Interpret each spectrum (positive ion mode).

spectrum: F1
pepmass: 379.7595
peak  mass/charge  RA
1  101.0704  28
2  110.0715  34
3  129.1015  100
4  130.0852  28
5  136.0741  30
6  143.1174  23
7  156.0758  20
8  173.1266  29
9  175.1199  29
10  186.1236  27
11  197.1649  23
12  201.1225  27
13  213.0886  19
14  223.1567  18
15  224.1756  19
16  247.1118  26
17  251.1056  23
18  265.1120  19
Small ions: 101.0704 C4H9N2O+. No formula scored well. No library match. Retention time: 2.3 min.

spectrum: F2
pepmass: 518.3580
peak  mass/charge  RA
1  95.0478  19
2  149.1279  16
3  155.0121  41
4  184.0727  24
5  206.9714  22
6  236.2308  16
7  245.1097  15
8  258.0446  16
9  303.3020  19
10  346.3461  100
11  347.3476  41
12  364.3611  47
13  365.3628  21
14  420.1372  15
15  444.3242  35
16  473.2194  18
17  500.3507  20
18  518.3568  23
The ion is C27H53NO6P+. A better scan would help confirm this. Retention time: 7.5 min.

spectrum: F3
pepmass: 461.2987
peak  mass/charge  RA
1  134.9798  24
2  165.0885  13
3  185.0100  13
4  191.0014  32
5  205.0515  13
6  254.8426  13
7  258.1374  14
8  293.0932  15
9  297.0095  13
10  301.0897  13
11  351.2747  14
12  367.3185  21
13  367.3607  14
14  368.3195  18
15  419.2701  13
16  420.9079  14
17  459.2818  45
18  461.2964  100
Best ion formula, uncertain: C22H47NaO6P+. Another ion of the same compound would help confirm this. Retention time: 8.3 min.

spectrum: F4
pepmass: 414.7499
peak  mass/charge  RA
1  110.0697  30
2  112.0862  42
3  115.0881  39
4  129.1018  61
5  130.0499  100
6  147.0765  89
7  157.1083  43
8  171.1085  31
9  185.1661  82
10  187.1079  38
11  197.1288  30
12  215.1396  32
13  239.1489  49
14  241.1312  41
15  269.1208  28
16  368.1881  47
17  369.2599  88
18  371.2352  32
Small ions: 130.0499 C5H8NO3+, 112.0862 C5H10N3+. No formula scored well. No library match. Retention time: 2.3 min.

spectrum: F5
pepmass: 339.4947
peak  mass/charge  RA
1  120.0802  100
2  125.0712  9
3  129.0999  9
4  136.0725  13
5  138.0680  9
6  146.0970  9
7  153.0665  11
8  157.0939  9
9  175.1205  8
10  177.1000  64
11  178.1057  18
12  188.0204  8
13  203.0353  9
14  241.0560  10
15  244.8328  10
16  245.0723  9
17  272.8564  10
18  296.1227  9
Small ions: 125.0712 C6H9N2O+, 120.0802 C8H10N+. No formula scored well. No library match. Retention time: 0.9 min.

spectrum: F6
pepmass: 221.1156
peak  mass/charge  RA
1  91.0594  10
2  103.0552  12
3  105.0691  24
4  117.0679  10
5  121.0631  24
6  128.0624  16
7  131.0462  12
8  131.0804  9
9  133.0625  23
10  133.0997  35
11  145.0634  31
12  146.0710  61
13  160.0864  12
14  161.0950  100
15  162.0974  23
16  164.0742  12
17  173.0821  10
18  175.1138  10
Best ion formula, uncertain: C13H17O3+. Confidence 0.80. Retention time: 6.5 min.
Fragment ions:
  105.0691 = C8H9+
  128.0624 = C10H8+•
  133.0997 = C10H13+ (loss of C3H4O3)
  145.0634 = C10H9O+ (loss of C3H8O2)
  146.0710 = C10H10O+•
  161.0950 = C11H13O+ (loss of C2H4O2)

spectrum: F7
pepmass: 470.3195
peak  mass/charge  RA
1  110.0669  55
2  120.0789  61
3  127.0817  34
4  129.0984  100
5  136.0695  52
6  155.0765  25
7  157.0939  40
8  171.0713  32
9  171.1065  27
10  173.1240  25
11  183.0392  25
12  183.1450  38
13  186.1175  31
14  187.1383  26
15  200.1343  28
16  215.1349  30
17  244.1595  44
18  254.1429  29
No formula scored well. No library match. Retention time: 2.5 min.

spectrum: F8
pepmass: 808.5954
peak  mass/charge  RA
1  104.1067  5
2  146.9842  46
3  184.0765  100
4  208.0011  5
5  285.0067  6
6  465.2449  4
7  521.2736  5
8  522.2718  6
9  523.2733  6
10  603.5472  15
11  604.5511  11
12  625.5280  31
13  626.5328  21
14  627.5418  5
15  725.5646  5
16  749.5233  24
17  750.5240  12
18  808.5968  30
Neutral losses: C3H9N to 749.5233. Small ions: 104.1067 C5H14NO+. No formula scored well. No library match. Retention time: 10.7 min.

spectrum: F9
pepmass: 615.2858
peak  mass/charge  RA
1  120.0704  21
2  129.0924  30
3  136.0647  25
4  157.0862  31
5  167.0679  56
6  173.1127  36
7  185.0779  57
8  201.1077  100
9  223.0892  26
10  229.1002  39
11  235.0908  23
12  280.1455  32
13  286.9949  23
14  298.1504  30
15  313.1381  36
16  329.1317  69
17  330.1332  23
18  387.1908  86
Small ions: 157.0862 C8H13O3+. No formula scored well. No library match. Retention time: 2.7 min.

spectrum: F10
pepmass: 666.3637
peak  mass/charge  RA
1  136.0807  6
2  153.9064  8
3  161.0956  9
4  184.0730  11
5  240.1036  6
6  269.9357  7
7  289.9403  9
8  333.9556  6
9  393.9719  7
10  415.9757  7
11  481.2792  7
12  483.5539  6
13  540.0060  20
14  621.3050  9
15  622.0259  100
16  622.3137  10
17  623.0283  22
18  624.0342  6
Best ion formula, uncertain: C39H48N5O5+. Much of the strong signal is not assigned to this ion. Retention time: 9.5 min.

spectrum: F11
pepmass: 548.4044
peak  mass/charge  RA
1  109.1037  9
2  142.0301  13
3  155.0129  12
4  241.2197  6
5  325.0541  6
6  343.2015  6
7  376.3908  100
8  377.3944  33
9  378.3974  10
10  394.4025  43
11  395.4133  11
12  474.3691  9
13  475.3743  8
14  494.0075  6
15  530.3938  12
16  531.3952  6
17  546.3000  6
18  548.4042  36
Probably LPE O-24:2, C29H58NO6P, as [M+H]+. Confidence 0.76. Retention time: 9.0 min.
Fragment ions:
  376.3908 = C26H50N+
  394.4025 = C26H52NO+
  474.3691 = C26H53NO4P+ (loss of C3H6O2)
  530.3938 = C29H57NO5P+ (loss of H2O)
  548.4042 = precursor

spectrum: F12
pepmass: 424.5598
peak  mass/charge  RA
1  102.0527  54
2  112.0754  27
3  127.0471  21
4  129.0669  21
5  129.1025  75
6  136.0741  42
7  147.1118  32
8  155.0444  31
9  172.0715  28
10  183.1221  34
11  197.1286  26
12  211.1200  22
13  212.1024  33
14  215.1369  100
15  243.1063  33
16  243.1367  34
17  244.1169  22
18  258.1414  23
Small ions: 155.0444 C6H7N2O3+, 147.1118 C6H15N2O2+, 129.1025 C6H13N2O+. No formula scored well. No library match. Retention time: 2.2 min.

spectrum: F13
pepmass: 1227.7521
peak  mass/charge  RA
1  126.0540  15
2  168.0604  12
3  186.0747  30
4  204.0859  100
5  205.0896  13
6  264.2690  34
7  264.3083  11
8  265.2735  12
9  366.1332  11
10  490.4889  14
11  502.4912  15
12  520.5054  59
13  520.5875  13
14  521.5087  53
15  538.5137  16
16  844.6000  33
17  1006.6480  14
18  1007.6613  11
Tentatively CCCCCCCCCCCCCC=CC(O)C(COC1OC(CO)C(OC2OC(COC3OC(CO)C(O)C(O)C3NC(C)=O)C(O)C(OC3OC(CO)C(O)C(O)C3O)C2O)C(O)C1O)NC(=O)CCCCCCCCCCCCCCC or a related isomer (C60H110N2O23, [M+H]+). Confidence 0.52. Retention time: 9.7 min.
Fragment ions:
  126.0540 = C6H8NO2+
  186.0747 = C8H12NO4+
  204.0859 = C8H14NO5+
  264.2690 = C18H34N+
  366.1332 = C21H20NO5+
  844.6000 = C42H86NO15+
  1006.6480 = C48H96NO20+
  1007.6613 = C51H95N2O17+

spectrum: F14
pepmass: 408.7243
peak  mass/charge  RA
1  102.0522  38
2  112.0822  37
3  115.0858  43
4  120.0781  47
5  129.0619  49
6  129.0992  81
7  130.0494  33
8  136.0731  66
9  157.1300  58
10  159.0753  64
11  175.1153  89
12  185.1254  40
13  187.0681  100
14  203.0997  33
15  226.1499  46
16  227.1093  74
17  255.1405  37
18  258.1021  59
Small ions: 159.0753 C6H11N2O3+, 130.0494 C5H8NO3+, 115.0858 C5H11N2O+. No formula scored well. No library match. Retention time: 2.3 min.

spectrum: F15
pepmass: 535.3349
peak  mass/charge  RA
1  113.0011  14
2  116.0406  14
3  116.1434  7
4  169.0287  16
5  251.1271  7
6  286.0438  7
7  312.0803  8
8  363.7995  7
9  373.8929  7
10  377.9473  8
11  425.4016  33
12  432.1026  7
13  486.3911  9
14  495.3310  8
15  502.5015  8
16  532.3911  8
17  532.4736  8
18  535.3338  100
Small ions: 116.1434 C7H18N+. No formula scored well. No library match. Retention time: 12.0 min.

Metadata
Species: Homo sapiens
Mass spectrometer: maXis
Sample metadata: method: organic extract, maXis; material: gastrointestinal mucosal biopsy or stool
Dataset: Human dataset
MassIVE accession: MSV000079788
